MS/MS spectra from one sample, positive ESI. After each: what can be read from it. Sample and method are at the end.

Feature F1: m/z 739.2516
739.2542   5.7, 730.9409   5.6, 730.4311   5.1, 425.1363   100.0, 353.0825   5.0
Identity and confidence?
Ranked ion formulas (unconfirmed): C28H43N4O19+ (68% of fragment height). Observed at 39 s.

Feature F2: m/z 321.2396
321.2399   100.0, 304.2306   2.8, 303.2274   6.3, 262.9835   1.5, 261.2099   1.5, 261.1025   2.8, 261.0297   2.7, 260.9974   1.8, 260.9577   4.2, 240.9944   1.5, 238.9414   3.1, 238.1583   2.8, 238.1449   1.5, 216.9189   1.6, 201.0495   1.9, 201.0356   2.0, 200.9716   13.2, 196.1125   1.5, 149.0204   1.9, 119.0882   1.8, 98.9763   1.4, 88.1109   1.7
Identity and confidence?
Composition C18H34NaO3+; not identified further. This ion alone may not settle the call. Observed at 48 s.

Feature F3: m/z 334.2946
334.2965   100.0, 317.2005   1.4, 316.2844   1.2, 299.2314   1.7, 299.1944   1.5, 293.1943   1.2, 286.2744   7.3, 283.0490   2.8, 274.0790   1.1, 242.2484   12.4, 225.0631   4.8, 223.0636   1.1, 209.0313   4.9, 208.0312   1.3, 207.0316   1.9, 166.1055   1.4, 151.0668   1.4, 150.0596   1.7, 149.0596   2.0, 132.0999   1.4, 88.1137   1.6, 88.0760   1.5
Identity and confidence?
Best ion formula, uncertain: C18H40NO4+. Observed at 49 s.

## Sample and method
Source: Rattus norvegicus
Run details: material: plasma; method: RP LC-QTOF
Title: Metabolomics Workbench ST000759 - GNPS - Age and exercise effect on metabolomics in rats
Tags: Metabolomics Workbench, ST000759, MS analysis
